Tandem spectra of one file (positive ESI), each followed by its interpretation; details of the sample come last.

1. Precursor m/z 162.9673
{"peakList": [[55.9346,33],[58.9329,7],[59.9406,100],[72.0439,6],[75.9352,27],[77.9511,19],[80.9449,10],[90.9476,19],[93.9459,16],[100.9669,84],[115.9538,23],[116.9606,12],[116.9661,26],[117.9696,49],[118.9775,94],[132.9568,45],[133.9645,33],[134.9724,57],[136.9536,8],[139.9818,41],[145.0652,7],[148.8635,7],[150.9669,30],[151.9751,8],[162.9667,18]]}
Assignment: Likely inorganic or metal-containing ion. (p = 0.80). Observed at 125 s.

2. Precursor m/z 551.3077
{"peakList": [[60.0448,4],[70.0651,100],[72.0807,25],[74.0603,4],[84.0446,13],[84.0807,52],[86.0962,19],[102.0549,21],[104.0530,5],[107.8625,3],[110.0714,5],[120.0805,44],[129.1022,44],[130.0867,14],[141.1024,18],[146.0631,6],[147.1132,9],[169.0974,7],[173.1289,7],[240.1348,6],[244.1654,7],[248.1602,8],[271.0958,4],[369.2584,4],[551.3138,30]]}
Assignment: Fragments with one fitting formula: 169.0974 C8H13N2O2+, 141.1024 C7H13N2O+, 130.0867 C6H12NO2+, 129.1022 C6H13N2O+, 120.0805 C8H10N+, 102.0549 C4H8NO2+, 86.0962 C5H12N+, 84.0807 C5H10N+, 84.0446 C4H6NO+, 72.0807 C4H10N+, 70.0651 C4H8N+. Observed at 202 s.

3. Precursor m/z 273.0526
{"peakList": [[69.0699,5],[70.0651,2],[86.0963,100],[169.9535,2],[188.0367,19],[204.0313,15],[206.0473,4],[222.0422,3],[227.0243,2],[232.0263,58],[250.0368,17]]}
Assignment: Ranked ion formulas (unconfirmed): C10H13N2O5S+ (score 0.10, explains 70%). Observed at 64 s.

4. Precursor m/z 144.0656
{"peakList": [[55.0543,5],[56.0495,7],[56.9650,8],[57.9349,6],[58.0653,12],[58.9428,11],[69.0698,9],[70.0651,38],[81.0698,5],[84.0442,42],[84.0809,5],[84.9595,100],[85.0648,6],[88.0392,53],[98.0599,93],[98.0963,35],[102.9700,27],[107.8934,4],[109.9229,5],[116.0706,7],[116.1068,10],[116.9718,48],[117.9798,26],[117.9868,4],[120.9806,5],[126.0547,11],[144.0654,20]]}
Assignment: The ion is C6H10NO3+. Class: Carboxylic acids and derivatives. (p = 0.99). Observed at 104 s.
Peak formulas, by exact mass: 55.0543 C4H7+ (loss of C2H3NO3); 56.0495 C3H6N+ (loss of C3H4O3); 58.0653 C3H8N+ (loss of C3H2O3); 69.0698 C5H9+ (loss of CHNO3); 70.0651 C4H8N+ (loss of C2H2O3); 84.0442 C4H6NO+ (loss of C2H4O2); 85.0648 C5H9O+ (loss of CHNO2); 88.0392 C3H6NO2+ (loss of C3H4O); 98.0599 C5H8NO+ (loss of CH2O2); 116.0706 C5H10NO2+ (loss of CO); 126.0547 C6H8NO2+ (loss of H2O); 144.0654 precursor

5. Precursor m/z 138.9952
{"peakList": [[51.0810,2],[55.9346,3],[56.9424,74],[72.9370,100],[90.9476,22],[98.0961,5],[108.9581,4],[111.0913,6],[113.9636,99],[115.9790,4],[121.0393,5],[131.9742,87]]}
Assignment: Likely inorganic or metal-containing ion. (p = 0.80). Observed at 62 s.

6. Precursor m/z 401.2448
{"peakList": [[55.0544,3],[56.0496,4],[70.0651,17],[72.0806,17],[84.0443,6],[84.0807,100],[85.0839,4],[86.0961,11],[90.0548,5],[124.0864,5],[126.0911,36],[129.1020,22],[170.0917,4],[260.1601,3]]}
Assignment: Fragments with one fitting formula: 129.1020 C6H13N2O+, 126.0911 C7H12NO+, 86.0961 C5H12N+, 84.0807 C5H10N+, 84.0443 C4H6NO+, 72.0806 C4H10N+, 70.0651 C4H8N+. Observed at 193 s.

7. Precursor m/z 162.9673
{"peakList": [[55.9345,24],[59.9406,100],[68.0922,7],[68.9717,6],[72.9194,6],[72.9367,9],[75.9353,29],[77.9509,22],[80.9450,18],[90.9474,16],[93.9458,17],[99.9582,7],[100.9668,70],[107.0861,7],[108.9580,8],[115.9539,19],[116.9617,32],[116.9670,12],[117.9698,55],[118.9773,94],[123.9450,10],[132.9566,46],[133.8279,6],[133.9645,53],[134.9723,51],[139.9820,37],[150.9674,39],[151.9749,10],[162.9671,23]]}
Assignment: Likely inorganic or metal-containing ion. (p = 0.80). Observed at 146 s.

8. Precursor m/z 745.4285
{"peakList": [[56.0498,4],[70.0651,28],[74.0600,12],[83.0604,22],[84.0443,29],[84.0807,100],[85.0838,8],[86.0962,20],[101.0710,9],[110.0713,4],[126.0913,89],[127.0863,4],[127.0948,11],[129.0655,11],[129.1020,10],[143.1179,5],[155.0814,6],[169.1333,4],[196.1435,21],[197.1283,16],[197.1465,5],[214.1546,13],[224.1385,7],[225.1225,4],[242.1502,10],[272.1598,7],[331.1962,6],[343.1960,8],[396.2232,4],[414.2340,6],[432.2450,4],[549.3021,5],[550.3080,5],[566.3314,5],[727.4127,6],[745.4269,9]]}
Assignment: Fragments with one fitting formula: 155.0814 C7H11N2O2+, 129.1020 C6H13N2O+, 129.0655 C5H9N2O2+, 126.0913 C7H12NO+, 101.0710 C4H9N2O+, 86.0962 C5H12N+, 84.0807 C5H10N+, 84.0443 C4H6NO+, 83.0604 C4H7N2+, 74.0600 C3H8NO+, 70.0651 C4H8N+. Observed at 212 s.

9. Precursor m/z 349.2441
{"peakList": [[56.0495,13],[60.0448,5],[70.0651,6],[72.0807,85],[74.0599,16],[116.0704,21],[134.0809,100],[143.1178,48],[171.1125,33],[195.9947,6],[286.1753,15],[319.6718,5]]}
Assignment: Ion formula probably C15H33N4O5+. Another ion of the same compound would help confirm this. (p = 0.73). Observed at 177 s.
Peak formulas, by exact mass: 56.0495 C3H6N+; 60.0448 C2H6NO+; 70.0651 C4H8N+; 72.0807 C4H10N+; 74.0599 C3H8NO+; 116.0704 C5H10NO2+; 134.0809 C5H12NO3+; 143.1178 C7H15N2O+; 171.1125 C8H15N2O2+; 286.1753 C13H24N3O4+ (loss of C2H9NO)

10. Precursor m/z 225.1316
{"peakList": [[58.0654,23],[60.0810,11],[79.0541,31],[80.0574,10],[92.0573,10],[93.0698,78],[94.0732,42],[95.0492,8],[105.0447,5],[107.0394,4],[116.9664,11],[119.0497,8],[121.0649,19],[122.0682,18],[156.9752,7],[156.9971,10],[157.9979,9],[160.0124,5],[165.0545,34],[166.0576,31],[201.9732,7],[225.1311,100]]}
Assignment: The ion is C12H18NO3+. What was isolated is the M+1 isotope of that ion. (p = 0.94). Observed at 90 s.

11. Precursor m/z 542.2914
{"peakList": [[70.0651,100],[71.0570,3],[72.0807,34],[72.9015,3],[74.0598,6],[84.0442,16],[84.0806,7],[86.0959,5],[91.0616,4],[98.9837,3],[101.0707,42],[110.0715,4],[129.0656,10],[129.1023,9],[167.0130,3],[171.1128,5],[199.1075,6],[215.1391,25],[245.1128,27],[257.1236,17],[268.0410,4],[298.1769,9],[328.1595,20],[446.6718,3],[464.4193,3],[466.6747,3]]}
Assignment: Ion formula probably C23H40N7O8+. Class: Polypeptides. (p = 0.67). Observed at 204 s.
Peak formulas, by exact mass: 70.0651 C4H8N+; 72.0807 C4H10N+; 74.0598 C3H8NO+; 84.0442 C4H6NO+; 84.0806 C5H10N+; 86.0959 C5H12N+; 101.0707 C4H9N2O+; 110.0715 C5H8N3+; 129.0656 C5H9N2O2+; 129.1023 C6H13N2O+; 171.1128 C8H15N2O2+; 199.1075 C9H15N2O3+; 215.1391 C10H19N2O3+; 245.1128 C10H17N2O5+

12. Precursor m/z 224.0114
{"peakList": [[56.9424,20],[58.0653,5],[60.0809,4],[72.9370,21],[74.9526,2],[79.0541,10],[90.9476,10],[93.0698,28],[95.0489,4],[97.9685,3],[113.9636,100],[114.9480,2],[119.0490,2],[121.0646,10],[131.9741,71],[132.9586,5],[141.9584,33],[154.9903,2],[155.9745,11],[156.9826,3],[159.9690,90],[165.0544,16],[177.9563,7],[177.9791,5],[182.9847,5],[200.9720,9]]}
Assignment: Likely inorganic or metal-containing ion. (p = 0.80). Observed at 63 s.

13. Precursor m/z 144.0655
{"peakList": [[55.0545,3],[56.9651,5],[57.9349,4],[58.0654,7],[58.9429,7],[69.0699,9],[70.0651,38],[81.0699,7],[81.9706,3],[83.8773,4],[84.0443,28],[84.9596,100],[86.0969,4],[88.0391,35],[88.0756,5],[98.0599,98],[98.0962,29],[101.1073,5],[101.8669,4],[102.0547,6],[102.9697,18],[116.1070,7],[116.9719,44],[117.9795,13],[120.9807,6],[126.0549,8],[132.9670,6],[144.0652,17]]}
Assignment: The ion is C6H10NO3+. Observed at 140 s.

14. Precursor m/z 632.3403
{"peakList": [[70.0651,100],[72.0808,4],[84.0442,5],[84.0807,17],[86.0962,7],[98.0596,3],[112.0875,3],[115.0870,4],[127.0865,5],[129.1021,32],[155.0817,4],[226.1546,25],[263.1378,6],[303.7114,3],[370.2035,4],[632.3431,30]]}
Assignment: Ion C30H46N7O8+, likely [M+H]+ of C30H45N7O8; structure open. (p = 0.90). Observed at 214 s.
Peak formulas, by exact mass: 70.0651 C4H8N+; 84.0442 C4H6NO+; 84.0807 C5H10N+; 86.0962 C5H12N+; 115.0870 C5H11N2O+; 127.0865 C6H11N2O+; 129.1021 C6H13N2O+; 155.0817 C7H11N2O2+; 226.1546 C11H20N3O2+; 263.1378 C14H19N2O3+; 632.3431 precursor
Candidates for C30H45N7O8 [M+H]+, with the chance of each: NCCCCC(NC(=O)C1CCCN1C(=O)CNC(=O)C(N)CO)C(=O)N1CCCC1C(=O)NC(Cc1ccccc1)C(=O)O (in silico), p=18%; something else, p=82%

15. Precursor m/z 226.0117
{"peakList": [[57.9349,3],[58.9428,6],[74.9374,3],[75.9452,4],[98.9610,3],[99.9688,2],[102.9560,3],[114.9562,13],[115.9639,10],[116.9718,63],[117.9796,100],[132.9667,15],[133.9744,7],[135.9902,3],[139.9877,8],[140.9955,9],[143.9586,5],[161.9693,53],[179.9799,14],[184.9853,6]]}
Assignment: Likely inorganic or metal-containing ion. (p = 0.80). Observed at 62 s.

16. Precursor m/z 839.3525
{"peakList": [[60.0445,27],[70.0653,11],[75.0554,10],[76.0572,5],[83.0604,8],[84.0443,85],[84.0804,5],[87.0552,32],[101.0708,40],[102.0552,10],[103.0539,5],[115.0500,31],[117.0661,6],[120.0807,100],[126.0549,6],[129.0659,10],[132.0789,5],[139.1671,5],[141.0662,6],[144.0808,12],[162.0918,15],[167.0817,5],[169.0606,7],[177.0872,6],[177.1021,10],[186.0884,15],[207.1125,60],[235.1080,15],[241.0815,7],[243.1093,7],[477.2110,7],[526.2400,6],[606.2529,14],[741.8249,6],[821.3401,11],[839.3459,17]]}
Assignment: Precursor loses H2O to 821.3401. Fragments with one fitting formula: 169.0606 C7H9N2O3+, 167.0817 C8H11N2O2+, 144.0808 C10H10N+, 141.0662 C6H9N2O2+, 129.0659 C5H9N2O2+, 126.0549 C6H8NO2+, 120.0807 C8H10N+, 117.0661 C4H9N2O2+, 115.0500 C4H7N2O2+, 103.0539 C8H7+, 102.0552 C4H8NO2+, 101.0708 C4H9N2O+, 87.0552 C3H7N2O+, 84.0804 C5H10N+, 84.0443 C4H6NO+, 83.0604 C4H7N2+, 75.0554 C2H7N2O+, 70.0653 C4H8N+, 60.0445 C2H6NO+. Observed at 195 s.

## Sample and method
Source: Mus musculus
Instrument: Q Exactive
Run details: material: ileum; extract: 70% methanol
Data set: BAAT knockout mouse metabolome
Tags: Mouse, bile acid, BAAT
